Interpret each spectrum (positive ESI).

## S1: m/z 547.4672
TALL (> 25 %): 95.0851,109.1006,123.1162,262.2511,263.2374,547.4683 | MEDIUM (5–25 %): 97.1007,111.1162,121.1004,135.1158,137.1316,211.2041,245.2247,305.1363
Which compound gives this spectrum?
Low-mass fragments fit 137.1316 C10H17+, 135.1158 C10H15+, 123.1162 C9H15+, 121.1004 C9H13+, 111.1162 C8H15+, 109.1006 C8H13+, 97.1007 C7H13+, 95.0851 C7H11+. Observed at 3351 s.

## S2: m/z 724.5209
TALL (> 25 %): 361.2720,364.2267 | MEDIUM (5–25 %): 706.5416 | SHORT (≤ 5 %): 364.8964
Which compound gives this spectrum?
Tentative composition C41H75NO7P+. Observed at 3353 s.

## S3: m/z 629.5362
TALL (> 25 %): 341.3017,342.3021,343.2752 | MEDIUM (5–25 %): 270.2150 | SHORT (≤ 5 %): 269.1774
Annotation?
Tentative composition C41H71O4+. The selected precursor is its M+2 isotope peak. Observed at 3387 s.

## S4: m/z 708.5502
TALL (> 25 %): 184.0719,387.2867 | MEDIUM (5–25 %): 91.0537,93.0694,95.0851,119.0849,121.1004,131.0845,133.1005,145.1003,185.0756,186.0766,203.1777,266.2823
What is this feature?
Ranked ion formulas (unconfirmed): C45H74NO5+ (score 0.67, explains 89%). Top candidate: [M+NH4]+ of C45H70O5. If C45H74NO5+: main product ions: 387.2867 C25H39O3+, 266.2823 C18H36N+, 203.1777 C15H23+, 145.1003 C11H13+, 133.1005 C10H13+, 131.0845 C10H11+, 121.1004 C9H13+, 119.0849 C9H11+, 95.0851 C7H11+, 93.0694 C7H9+, 91.0537 C7H7+. Observed at 3389 s.

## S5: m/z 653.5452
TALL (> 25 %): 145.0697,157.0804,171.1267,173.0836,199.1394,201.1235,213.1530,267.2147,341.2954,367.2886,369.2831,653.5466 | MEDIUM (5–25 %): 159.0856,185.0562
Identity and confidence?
Ion formula C43H73O4+; adduct and structure open. A better scan would help confirm this. Much of the strong signal is not assigned to this ion. Observed at 3399 s.

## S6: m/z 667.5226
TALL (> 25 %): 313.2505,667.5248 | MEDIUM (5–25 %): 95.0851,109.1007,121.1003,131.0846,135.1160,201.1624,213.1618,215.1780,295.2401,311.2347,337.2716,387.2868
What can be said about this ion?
Ion C43H71O5+, likely [M+H]+ of C43H70O5; structure open. Likely class: Glycerolipids. Estimated probability 0.87. Observed at 3409 s.
Peaks: m/z 95.0851 C7H11+; m/z 109.1007 C8H13+; m/z 121.1003 C9H13+; m/z 131.0846 C10H11+; m/z 135.1160 C10H15+; m/z 201.1624 C15H21+; m/z 213.1618 C16H21+; m/z 215.1780 C16H23+; m/z 295.2401 C22H31+; m/z 311.2347 C22H31O+; m/z 313.2505 C22H33O+; m/z 337.2716 C21H37O3+; m/z 387.2868 C25H39O3+; m/z 667.5248 C43H71O5+ (precursor)

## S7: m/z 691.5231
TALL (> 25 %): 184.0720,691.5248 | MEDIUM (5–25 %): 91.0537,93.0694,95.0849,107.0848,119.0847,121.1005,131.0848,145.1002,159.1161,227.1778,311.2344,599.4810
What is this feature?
Ranked ion formulas (unconfirmed): C45H71O5+ (score 0.53, explains 96%). Top candidate: [M+H]+ of C45H70O5. If C45H71O5+: peaks explained: 599.4810 C42H63O2+, 311.2344 C22H31O+, 227.1778 C17H23+, 159.1161 C12H15+, 145.1002 C11H13+, 131.0848 C10H11+, 121.1005 C9H13+, 119.0847 C9H11+, 107.0848 C8H11+, 95.0849 C7H11+, 93.0694 C7H9+, 91.0537 C7H7+. Observed at 3411 s.

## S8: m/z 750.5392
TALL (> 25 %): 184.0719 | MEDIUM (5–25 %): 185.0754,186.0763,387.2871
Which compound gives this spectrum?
Tentative composition C43H77NO7P+. Likely class: Glycerophospholipids. Estimated probability 0.82. Observed at 3419 s.
Peaks: m/z 184.0719 C5H15NO4P+; m/z 387.2871 C25H39O3+

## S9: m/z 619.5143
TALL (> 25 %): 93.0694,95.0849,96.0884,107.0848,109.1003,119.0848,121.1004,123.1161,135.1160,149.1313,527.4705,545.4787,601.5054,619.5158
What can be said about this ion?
Neutral losses: H2O to 601.5054. Low-mass fragments fit 149.1313 C11H17+, 135.1160 C10H15+, 123.1161 C9H15+, 121.1004 C9H13+, 119.0848 C9H11+, 109.1003 C8H13+, 107.0848 C8H11+, 95.0849 C7H11+, 93.0694 C7H9+. Observed at 3421 s.

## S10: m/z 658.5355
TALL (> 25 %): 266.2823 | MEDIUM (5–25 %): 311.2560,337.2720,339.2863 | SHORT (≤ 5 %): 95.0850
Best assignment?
Tentative composition C41H72NO5+. Likely class: Glycerolipids. Estimated probability 0.74. Observed at 3429 s.
Peaks: m/z 95.0850 C7H11+; m/z 266.2823 C18H36N+; m/z 311.2560 C19H35O3+; m/z 337.2720 C21H37O3+; m/z 339.2863 C21H39O3+

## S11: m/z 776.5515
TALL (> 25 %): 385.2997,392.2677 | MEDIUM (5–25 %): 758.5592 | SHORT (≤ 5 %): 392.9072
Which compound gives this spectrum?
Ion formula C45H79NO7P+; adduct and structure open. Likely class: Glycerophospholipids. A better scan would help confirm this. Estimated probability 0.97. Observed at 3445 s.

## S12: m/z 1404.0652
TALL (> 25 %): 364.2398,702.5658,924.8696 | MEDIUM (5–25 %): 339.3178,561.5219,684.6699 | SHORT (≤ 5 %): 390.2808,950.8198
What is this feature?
Tentative composition C78H153N2O14P2+. This ion alone may not settle the call. Much of the strong signal is not assigned to this ion. Observed at 3446 s.

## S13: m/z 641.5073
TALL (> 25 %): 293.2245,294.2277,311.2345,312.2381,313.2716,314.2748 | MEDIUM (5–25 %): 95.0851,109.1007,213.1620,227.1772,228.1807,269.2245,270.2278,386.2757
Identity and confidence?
Tentative composition C41H69O5+. Estimated probability 0.85. Observed at 3456 s.
Peaks: m/z 95.0851 C7H11+; m/z 109.1007 C8H13+; m/z 213.1620 C16H21+; m/z 227.1772 C17H23+; m/z 269.2245 C20H29+; m/z 293.2245 C22H29+; m/z 311.2345 C22H31O+; m/z 313.2716 C19H37O3+

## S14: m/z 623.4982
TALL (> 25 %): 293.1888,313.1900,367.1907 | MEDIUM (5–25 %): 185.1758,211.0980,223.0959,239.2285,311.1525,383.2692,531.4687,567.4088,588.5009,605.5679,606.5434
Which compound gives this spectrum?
Ion formula C41H67O4+; adduct and structure open. A better scan would help confirm this. Much of the strong signal is not assigned to this ion. Observed at 3463 s.

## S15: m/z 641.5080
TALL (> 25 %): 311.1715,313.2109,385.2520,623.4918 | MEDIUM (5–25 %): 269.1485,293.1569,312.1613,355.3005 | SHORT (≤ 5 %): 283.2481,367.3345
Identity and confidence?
Ion formula C41H69O5+; adduct and structure open. A better scan would help confirm this. Much of the strong signal is not assigned to this ion. Observed at 3465 s.

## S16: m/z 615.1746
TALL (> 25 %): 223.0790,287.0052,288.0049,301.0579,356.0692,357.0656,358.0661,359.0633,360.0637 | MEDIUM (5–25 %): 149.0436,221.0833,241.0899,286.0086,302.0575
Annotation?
Ranked ion formulas (unconfirmed): C33H31N2O8S+ (score 0.16, explains 100%). Observed at 3470 s.

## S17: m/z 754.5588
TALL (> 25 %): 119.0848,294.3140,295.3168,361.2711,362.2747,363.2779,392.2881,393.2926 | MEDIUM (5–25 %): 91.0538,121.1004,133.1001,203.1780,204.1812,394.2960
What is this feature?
Low-mass fragments fit 133.1001 C10H13+, 121.1004 C9H13+, 119.0848 C9H11+, 91.0538 C7H7+. Commonly read as 91.0538 (benzyl or tropylium), though other structures fit. Observed at 3472 s.

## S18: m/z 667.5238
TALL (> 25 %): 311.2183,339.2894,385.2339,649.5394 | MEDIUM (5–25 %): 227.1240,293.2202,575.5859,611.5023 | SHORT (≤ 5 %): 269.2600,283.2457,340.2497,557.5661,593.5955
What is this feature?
Tentative composition C43H71O5+. A better scan would help confirm this. Observed at 3475 s.

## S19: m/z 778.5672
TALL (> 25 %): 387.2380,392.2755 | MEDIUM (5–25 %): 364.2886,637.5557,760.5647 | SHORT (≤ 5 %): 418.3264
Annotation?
Tentatively the lipid PE O-40:6 (C45H80NO7P, [M+H]+). A better scan would help confirm this. Estimated probability 0.56. Observed at 3487 s.
Peaks: m/z 387.2380 C23H33NO4+•; m/z 392.2755 C23H38NO4+

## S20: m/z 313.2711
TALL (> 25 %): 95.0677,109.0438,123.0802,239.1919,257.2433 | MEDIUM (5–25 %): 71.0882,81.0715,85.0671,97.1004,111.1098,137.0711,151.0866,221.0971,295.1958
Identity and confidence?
Tentative composition C19H37O3+. Much of the strong signal is not assigned to this ion. Observed at 3505 s.

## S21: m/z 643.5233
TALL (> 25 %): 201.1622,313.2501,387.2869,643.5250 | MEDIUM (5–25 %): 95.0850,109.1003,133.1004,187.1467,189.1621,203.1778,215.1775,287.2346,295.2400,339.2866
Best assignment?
Ion C41H71O5+, likely [M+H]+ of C41H70O5; structure open. Likely class: Glycerolipids. Estimated probability 0.98. Observed at 3509 s.
Peaks: m/z 95.0850 C7H11+; m/z 109.1003 C8H13+; m/z 133.1004 C10H13+; m/z 187.1467 C14H19+; m/z 189.1621 C14H21+; m/z 201.1622 C15H21+; m/z 203.1778 C15H23+; m/z 215.1775 C16H23+; m/z 287.2346 C20H31O+; m/z 295.2400 C22H31+; m/z 313.2501 C22H33O+; m/z 339.2866 C21H39O3+; m/z 387.2869 C25H39O3+; m/z 643.5250 C41H71O5+ (precursor)

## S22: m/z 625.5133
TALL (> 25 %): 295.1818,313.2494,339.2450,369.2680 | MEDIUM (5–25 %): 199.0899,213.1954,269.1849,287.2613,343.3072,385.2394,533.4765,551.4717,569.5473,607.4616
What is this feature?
Ion formula C41H69O4+; adduct and structure open. A better scan would help confirm this. Much of the strong signal is not assigned to this ion. Observed at 3512 s.

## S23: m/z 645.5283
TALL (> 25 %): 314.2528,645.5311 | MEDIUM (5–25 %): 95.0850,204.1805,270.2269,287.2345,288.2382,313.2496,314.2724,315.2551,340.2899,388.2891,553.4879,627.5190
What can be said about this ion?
Neutral losses: H2O to 627.5190. Low-mass fragments fit 95.0850 C7H11+. Observed at 3516 s.

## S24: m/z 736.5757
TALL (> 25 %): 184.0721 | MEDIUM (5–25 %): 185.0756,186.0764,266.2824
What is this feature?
Tentatively the lipid PC O-32:0;O (C40H82NO8P, [M+H]+). Estimated probability 0.83. Observed at 3520 s.
Peaks: m/z 184.0721 C5H15NO4P+; m/z 266.2824 C18H36N+

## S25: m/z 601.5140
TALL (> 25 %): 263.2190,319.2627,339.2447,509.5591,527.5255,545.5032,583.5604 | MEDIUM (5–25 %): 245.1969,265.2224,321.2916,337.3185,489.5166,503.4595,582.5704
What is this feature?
Tentative composition C39H69O4+. A better scan would help confirm this. Much of the strong signal is not assigned to this ion. Observed at 3522 s.

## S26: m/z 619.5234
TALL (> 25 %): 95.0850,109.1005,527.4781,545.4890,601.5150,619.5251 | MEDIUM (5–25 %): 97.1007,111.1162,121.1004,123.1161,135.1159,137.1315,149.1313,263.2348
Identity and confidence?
Ion C39H71O5+, likely [M+H]+ of C39H70O5; structure open. Estimated probability 0.85. Observed at 3527 s.
Peaks: m/z 95.0850 C7H11+; m/z 97.1007 C7H13+; m/z 109.1005 C8H13+; m/z 111.1162 C8H15+; m/z 121.1004 C9H13+; m/z 123.1161 C9H15+; m/z 135.1159 C10H15+; m/z 137.1315 C10H17+; m/z 149.1313 C11H17+; m/z 263.2348 C18H31O+; m/z 527.4781 C36H63O2+ (loss of C3H8O3); m/z 545.4890 C36H65O3+ (loss of C3H6O2); m/z 601.5150 C39H69O4+ (loss of H2O); m/z 619.5251 C39H71O5+ (precursor)

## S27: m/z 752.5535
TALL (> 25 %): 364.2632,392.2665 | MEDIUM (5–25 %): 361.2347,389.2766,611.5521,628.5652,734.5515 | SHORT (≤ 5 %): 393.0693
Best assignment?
Tentative composition C43H79NO7P+. Estimated probability 0.65. Observed at 3527 s.
Peaks: m/z 361.2347 C22H33O4+; m/z 628.5652 C41H74NO3+

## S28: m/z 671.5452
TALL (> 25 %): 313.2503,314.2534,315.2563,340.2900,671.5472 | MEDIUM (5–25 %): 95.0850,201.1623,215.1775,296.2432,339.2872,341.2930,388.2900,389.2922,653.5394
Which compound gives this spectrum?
Low-mass fragments fit 95.0850 C7H11+. Observed at 3528 s.

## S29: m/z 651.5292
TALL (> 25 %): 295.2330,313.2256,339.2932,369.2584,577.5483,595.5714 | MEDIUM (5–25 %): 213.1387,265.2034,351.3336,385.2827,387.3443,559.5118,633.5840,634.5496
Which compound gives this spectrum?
Tentative composition C43H71O4+. A better scan would help confirm this. Much of the strong signal is not assigned to this ion. Observed at 3528 s.

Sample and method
Species: Mus musculus
Preparation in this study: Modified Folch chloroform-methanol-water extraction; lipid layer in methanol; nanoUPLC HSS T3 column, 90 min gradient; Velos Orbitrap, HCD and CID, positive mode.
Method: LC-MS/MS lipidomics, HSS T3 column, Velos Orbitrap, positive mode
Strain: C57BL/6J
Material: lung
Data set: Lipidomics reveals dramatic lipid compositional changes in the maturing postnatal lung
Accession: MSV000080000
